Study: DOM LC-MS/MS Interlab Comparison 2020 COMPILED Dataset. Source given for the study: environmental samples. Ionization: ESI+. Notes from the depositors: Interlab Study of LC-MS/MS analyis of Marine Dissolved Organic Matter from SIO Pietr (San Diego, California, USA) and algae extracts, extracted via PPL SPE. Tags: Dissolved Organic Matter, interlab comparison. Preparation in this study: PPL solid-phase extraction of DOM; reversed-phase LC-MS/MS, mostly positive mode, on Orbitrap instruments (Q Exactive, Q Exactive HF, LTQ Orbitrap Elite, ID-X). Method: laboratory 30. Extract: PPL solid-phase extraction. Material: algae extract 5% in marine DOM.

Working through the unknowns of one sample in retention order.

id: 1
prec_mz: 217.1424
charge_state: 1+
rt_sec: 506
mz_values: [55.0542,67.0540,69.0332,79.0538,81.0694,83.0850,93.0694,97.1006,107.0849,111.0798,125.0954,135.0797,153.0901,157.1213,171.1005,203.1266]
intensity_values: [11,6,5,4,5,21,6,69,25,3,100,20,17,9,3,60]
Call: Likely Dimethyl azelate, COC(=O)CCCCCCCC(=O)OC (C11H20O4, [M+H]+). Class: Fatty Acyls. Confidence 0.71.
Ranked candidates for C11H20O4 [M+H]+: Dimethyl azelate, COC(=O)CCCCCCCC(=O)OC 0.71; 10-Methoxy-10-oxodecanoic acid, COC(=O)CCCCCCCCC(=O)O 0.04; something else 0.25
Fragment ions: 55.0542 C4H7+ (C7H14O4 lost); 67.0540 C5H7+ (C6H14O4 lost); 69.0332 C4H5O+ (C7H16O3 lost); 79.0538 C6H7+ (C5H14O4 lost); 81.0694 C6H9+ (C5H12O4 lost); 83.0850 C6H11+ (C5H10O4 lost); 93.0694 C7H9+ (C4H12O4 lost); 97.1006 C7H13+ (C4H8O4 lost); 107.0849 C8H11+ (C3H10O4 lost); 125.0954 C8H13O+ (C3H8O3 lost); 135.0797 C9H11O+ (C2H10O3 lost); 153.0901 C9H13O2+ (C2H8O2 lost); 157.1213 C9H17O2+ (piece *CCCCCCCC(=O)OC); 203.1266 C10H19O4+ (CH2 lost)

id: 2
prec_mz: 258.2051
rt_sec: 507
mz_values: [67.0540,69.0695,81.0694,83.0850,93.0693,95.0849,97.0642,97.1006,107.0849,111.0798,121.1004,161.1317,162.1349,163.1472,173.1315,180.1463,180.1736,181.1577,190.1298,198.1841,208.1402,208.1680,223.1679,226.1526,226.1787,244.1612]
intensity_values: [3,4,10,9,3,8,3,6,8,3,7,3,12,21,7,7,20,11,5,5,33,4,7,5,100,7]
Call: Ion C14H28NO3+, likely [M+H]+ of C14H27NO3; structure open. Confidence 0.87.
Fragment ions: 81.0694 C6H9+ (C8H19NO3 lost); 83.0850 C6H11+ (C8H17NO3 lost); 95.0849 C7H11+ (C7H17NO3 lost); 97.1006 C7H13+ (C7H15NO3 lost); 107.0849 C8H11+ (C6H17NO3 lost); 121.1004 C9H13+ (C5H15NO3 lost); 163.1472 C12H19+ (C2H9NO3 lost); 173.1315 C13H17+ (CH11NO3 lost); 180.1736 C12H22N+ (C2H6O3 lost); 181.1577 C12H21O+ (C2H7NO2 lost); 198.1841 C12H24NO+ (C2H4O2 lost); 223.1679 C14H23O2+ (H2O + NH3 lost); 226.1787 C13H24NO2+ (CH4O lost)

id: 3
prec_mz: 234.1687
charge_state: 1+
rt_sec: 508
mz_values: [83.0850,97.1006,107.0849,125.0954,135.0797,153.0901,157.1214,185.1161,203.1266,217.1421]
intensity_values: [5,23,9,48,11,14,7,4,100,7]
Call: Tentatively Dimethyl azelate, COC(=O)CCCCCCCC(=O)OC or a related isomer (C11H20O4, [M+NH4]+). Class: Fatty Acyls. Confidence 0.51.
Ranked candidates for C11H20O4 [M+NH4]+: Dimethyl azelate, COC(=O)CCCCCCCC(=O)OC 0.32; 10-Methoxy-10-oxodecanoic acid, COC(=O)CCCCCCCCC(=O)O 0.06; something else 0.62
Fragment ions: 83.0850 C6H11+ (C5H13NO4 lost); 97.1006 C7H13+ (C4H11NO4 lost); 107.0849 C8H11+ (C3H13NO4 lost); 125.0954 C8H13O+ (C3H11NO3 lost); 135.0797 C9H11O+ (C2H13NO3 lost); 153.0901 C9H13O2+ (C2H11NO2 lost); 157.1214 C9H17O2+ (C2H7NO2 lost); 185.1161 C10H17O3+ (CH7NO lost); 203.1266 C10H19O4+ (CH5N lost); 217.1421 C11H21O4+ (NH3 lost)

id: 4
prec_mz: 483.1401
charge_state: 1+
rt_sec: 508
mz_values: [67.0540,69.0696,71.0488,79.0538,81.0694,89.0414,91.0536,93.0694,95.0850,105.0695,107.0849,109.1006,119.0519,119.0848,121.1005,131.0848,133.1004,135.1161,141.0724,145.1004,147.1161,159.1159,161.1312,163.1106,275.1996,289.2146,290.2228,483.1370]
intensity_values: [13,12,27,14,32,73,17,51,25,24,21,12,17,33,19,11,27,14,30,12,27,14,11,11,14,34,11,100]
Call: Low-mass fragments fit 163.1106 C11H15O+, 161.1312 C12H17+, 159.1159 C12H15+, 147.1161 C11H15+, 145.1004 C11H13+, 135.1161 C10H15+, 133.1004 C10H13+, 131.0848 C10H11+, 121.1005 C9H13+, 119.0848 C9H11+, 109.1006 C8H13+, 107.0849 C8H11+, 105.0695 C8H9+, 95.0850 C7H11+, 93.0694 C7H9+, 91.0536 C7H7+, 81.0694 C6H9+, 79.0538 C6H7+, 71.0488 C4H7O+, 69.0696 C5H9+, 67.0540 C5H7+.

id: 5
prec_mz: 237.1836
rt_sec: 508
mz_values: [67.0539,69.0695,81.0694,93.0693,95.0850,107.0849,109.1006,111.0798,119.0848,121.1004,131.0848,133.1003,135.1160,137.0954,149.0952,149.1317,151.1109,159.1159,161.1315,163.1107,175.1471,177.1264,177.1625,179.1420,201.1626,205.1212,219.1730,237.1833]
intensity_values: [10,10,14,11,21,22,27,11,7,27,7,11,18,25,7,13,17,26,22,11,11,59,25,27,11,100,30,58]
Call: Ion formula C15H25O2+; adduct and structure open. Confidence 1.00.
Fragment ions: 67.0539 C5H7+ (C10H18O2 lost); 69.0695 C5H9+ (C10H16O2 lost); 81.0694 C6H9+ (C9H16O2 lost); 93.0693 C7H9+ (C8H16O2 lost); 95.0850 C7H11+ (C8H14O2 lost); 107.0849 C8H11+ (C7H14O2 lost); 109.1006 C8H13+ (C7H12O2 lost); 111.0798 C7H11O+ (C8H14O lost); 119.0848 C9H11+ (C6H14O2 lost); 121.1004 C9H13+ (C6H12O2 lost); 133.1003 C10H13+ (C5H12O2 lost); 135.1160 C10H15+ (C5H10O2 lost); 137.0954 C9H13O+ (C6H12O lost); 149.0952 C10H13O+ (C5H12O lost); 149.1317 C11H17+ (C4H8O2 lost); 151.1109 C10H15O+ (C5H10O lost); 159.1159 C12H15+ (C3H10O2 lost); 161.1315 C12H17+ (C3H8O2 lost); 163.1107 C11H15O+ (C4H10O lost); 175.1471 C13H19+ (C2H6O2 lost); 177.1264 C12H17O+ (C3H8O lost); 177.1625 C13H21+ (C2H4O2 lost); 179.1420 C12H19O+ (C3H6O lost); 201.1626 C15H21+ (2 H2O lost); 219.1730 C15H23O+ (H2O lost); 237.1833 precursor

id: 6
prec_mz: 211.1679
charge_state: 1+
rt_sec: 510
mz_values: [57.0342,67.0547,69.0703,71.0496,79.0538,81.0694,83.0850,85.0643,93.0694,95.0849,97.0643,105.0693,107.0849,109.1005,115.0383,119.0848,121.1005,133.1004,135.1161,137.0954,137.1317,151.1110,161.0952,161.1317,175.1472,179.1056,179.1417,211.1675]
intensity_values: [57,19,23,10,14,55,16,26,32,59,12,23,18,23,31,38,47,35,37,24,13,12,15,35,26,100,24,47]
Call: Ion formula C13H23O2+; adduct and structure open. Confidence 1.00.
Fragment ions: 57.0342 C3H5O+ (C10H18O lost); 67.0547 C5H7+ (C8H16O2 lost); 69.0703 C5H9+ (C8H14O2 lost); 71.0496 C4H7O+ (C9H16O lost); 79.0538 C6H7+ (C7H16O2 lost); 81.0694 C6H9+ (C7H14O2 lost); 83.0850 C6H11+ (C7H12O2 lost); 85.0643 C5H9O+ (C8H14O lost); 93.0694 C7H9+ (C6H14O2 lost); 95.0849 C7H11+ (C6H12O2 lost); 97.0643 C6H9O+ (C7H14O lost); 105.0693 C8H9+ (C5H14O2 lost); 107.0849 C8H11+ (C5H12O2 lost); 109.1005 C8H13+ (C5H10O2 lost); 121.1005 C9H13+ (C4H10O2 lost); 133.1004 C10H13+ (C3H10O2 lost); 135.1161 C10H15+ (C3H8O2 lost); 137.0954 C9H13O+ (C4H10O lost); 137.1317 C10H17+ (C3H6O2 lost); 151.1110 C10H15O+ (C3H8O lost); 161.1317 C12H17+ (CH6O2 lost); 175.1472 C13H19+ (2 H2O lost); 179.1417 C12H19O+ (CH4O lost); 211.1675 precursor

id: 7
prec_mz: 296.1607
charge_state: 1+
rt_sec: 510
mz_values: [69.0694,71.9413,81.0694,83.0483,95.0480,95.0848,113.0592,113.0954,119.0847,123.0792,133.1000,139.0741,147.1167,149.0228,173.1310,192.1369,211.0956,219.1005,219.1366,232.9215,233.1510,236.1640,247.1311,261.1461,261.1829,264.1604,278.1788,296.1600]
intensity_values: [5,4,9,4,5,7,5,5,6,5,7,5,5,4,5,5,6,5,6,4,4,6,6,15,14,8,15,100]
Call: Best ion formula, uncertain: C13H27ClNO4+. This ion alone may not settle the call. Confidence 0.73.
Fragment ions: 69.0694 C5H9+; 81.0694 C6H9+; 83.0483 C5H7O+; 95.0480 C6H7O+; 95.0848 C7H11+; 113.0592 C6H9O2+ (C7H18ClNO2 lost); 113.0954 C7H13O+ (C6H14ClNO3 lost); 119.0847 C9H11+ (C4H16ClNO4 lost); 123.0792 C8H11O+ (C5H16ClNO3 lost); 133.1000 C10H13+ (C3H14ClNO4 lost); 139.0741 C8H11O2+ (C5H16ClNO2 lost); 147.1167 C11H15+ (C2H12ClNO4 lost); 192.1369 C12H18NO+ (CH9ClO3 lost); 296.1600 precursor

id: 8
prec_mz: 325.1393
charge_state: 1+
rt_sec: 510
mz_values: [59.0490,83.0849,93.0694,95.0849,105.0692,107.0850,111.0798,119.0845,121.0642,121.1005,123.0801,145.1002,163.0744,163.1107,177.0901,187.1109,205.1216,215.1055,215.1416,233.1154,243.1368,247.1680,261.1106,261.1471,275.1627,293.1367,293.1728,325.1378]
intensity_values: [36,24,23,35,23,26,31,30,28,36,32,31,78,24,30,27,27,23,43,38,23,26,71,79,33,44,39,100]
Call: Ion formula C15H26KO5+; adduct and structure open. This ion alone may not settle the call. Confidence 0.96.
Fragment ions: 59.0490 C3H7O+; 83.0849 C6H11+; 93.0694 C7H9+; 95.0849 C7H11+; 105.0692 C8H9+; 107.0850 C8H11+; 111.0798 C7H11O+; 119.0845 C9H11+; 121.0642 C8H9O+; 121.1005 C9H13+; 123.0801 C8H11O+; 145.1002 C11H13+ (C4H13KO5 lost); 163.0744 C10H11O2+ (C5H15KO3 lost); 163.1107 C11H15O+ (C4H11KO4 lost); 177.0901 C11H13O2+ (C4H13KO3 lost); 187.1109 C13H15O+ (C2H11KO4 lost); 205.1216 C13H17O2+ (C2H9KO3 lost); 215.1416 C15H19O+ (H7KO4 lost); 325.1378 precursor
